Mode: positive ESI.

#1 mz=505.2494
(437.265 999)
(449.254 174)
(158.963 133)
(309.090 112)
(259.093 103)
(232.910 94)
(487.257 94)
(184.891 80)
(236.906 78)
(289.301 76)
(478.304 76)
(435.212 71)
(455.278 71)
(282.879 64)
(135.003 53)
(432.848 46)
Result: Tentative composition C25H37N4O5S+. A better scan would help confirm this. Much of the strong signal is not assigned to this ion. It comes off at 361 s.

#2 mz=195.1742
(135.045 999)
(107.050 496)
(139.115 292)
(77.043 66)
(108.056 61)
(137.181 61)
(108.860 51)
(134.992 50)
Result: Ion formula C13H23O+; adduct and structure open. A better scan would help confirm this. Much of the strong signal is not assigned to this ion. It comes off at 368 s.

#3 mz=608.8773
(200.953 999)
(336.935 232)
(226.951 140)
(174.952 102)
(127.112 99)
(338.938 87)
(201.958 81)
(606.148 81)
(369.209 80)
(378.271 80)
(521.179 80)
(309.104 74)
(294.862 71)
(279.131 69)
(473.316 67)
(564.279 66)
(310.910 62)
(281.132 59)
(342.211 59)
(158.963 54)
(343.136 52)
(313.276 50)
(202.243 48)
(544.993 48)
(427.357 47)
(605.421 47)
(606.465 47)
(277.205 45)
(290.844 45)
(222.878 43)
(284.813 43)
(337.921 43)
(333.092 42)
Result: Reads as inorganic or metal-containing ion. A better scan would help confirm this. (p = 0.78). It comes off at 385 s.

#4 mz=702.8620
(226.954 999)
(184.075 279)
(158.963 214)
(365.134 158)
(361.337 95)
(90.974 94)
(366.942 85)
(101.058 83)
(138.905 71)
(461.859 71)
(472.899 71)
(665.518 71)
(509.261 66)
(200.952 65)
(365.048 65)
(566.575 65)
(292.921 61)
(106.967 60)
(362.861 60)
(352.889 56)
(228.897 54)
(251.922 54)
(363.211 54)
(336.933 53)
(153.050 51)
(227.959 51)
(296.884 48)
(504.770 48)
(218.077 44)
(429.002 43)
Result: Likely salt cluster ion: C7H14O21P2Na9+. A better scan would help confirm this. (p = 0.73). It comes off at 387 s.

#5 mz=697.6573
(360.326 999) C24H42NO+
(226.952 386)
(361.327 189)
(184.072 87)
(174.956 86)
(313.902 68)
(695.564 66)
(216.940 64)
(695.343 64)
(219.137 58) C14H19O2+
(268.936 58)
(489.903 57)
(158.963 52)
(356.867 52)
(301.212 51)
(399.328 51)
(420.896 51)
(493.148 51)
(86.096 50) C5H12N+
(315.134 50)
(128.952 47)
(336.932 47)
(357.198 47)
(422.931 47)
(530.819 47)
(217.082 46)
(402.837 46)
(658.577 46)
(419.181 44)
(287.026 41)
(358.937 41)
(378.922 41)
(422.847 41)
(477.354 40)
(677.355 40)
Result: Ion formula C44H86N2NaO2+; adduct and structure open. A better scan would help confirm this. (p = 0.96). It comes off at 388 s.

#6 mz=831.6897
(184.073 999) C5H15NO4P+
(226.947 173)
(200.951 103)
(186.076 82)
(284.918 75)
(488.887 67)
(98.984 61) H4O4P+
(86.096 56) C5H12N+
(352.915 54)
(146.984 49) C4H4O4P+
(556.901 45)
(90.984 43)
(301.294 43)
(331.012 42)
(368.883 42)
Result: Tentative composition C47H96N2O7P+. It comes off at 392 s.

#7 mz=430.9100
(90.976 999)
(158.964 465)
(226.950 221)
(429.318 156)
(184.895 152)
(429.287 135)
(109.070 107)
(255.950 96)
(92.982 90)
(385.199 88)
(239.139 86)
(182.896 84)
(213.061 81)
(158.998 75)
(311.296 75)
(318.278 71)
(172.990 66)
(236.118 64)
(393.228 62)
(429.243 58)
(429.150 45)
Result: Reads as inorganic or metal-containing ion. A better scan would help confirm this. (p = 0.78). It comes off at 396 s.

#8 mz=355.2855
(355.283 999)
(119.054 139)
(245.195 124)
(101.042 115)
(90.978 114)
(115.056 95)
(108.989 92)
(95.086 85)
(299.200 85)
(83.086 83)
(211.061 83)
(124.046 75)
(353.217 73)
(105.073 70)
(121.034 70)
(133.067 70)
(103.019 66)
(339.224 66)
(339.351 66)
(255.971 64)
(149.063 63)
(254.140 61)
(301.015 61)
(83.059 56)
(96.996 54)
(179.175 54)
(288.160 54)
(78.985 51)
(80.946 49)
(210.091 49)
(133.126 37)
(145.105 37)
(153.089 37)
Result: Tentative composition C21H39O4+. A better scan would help confirm this. It comes off at 402 s.

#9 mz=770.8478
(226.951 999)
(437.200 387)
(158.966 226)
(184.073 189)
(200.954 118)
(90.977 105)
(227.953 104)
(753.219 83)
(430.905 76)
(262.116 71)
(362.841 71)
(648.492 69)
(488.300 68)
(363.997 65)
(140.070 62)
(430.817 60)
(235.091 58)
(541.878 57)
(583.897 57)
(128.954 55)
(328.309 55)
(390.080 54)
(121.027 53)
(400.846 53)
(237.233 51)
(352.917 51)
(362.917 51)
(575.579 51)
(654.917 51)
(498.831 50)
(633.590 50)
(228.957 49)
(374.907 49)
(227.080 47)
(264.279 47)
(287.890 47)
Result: Likely salt cluster ion: C11H7O18F6Na10+. A better scan would help confirm this. (p = 0.85). It comes off at 403 s.

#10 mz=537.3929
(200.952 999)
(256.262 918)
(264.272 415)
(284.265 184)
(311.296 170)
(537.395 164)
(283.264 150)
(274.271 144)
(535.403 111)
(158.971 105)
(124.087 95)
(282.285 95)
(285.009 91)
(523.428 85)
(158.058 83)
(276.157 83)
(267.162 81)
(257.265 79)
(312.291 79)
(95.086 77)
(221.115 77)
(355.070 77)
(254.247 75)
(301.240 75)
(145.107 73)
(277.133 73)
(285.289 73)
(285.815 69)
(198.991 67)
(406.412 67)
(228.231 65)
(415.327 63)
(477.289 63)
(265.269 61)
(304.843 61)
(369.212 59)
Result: Low-mass fragments fit 145.107 C5H13N4O+, 95.086 C7H11+. It comes off at 404 s.

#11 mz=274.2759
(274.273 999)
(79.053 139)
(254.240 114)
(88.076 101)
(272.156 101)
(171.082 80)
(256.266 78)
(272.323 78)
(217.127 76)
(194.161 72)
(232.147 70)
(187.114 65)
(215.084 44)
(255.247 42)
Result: Ion formula C16H36NO2+; adduct and structure open. A better scan would help confirm this. It comes off at 405 s.

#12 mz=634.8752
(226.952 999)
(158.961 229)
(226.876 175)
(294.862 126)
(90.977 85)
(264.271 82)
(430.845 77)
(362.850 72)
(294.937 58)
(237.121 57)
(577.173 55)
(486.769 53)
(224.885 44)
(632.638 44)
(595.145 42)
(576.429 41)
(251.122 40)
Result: Reads as inorganic or metal-containing ion. (p = 0.65). It comes off at 405 s.

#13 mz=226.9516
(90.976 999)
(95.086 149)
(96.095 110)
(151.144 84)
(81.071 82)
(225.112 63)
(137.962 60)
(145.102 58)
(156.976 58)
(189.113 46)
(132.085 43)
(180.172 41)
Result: Likely salt cluster ion: C3H3O6Na4+. A better scan would help confirm this. (p = 0.95). It comes off at 406 s.

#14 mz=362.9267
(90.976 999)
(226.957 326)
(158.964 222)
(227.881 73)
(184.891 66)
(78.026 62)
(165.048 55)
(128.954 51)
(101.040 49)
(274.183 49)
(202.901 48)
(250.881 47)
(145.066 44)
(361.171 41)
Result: Reads as inorganic or metal-containing ion. (p = 0.80). It comes off at 406 s.

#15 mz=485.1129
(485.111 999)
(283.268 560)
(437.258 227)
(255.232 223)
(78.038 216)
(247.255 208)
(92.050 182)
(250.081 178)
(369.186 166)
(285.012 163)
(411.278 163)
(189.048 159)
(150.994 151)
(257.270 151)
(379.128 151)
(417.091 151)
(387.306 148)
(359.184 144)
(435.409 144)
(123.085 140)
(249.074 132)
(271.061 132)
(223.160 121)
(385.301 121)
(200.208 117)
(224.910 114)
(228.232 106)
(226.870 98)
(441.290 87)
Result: Tentative composition C23H21F3N2NaO3S+. Another ion of the same compound would help confirm this. It comes off at 407 s.

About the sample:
Acquired on: maXis
Time: 72 h anaerobic incubation
Strain: Propionibacterium acnes SK137
Extract: methanol
Run type: medium control
Method: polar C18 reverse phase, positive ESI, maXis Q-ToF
Medium: fecal culture medium with bile salts
Dataset: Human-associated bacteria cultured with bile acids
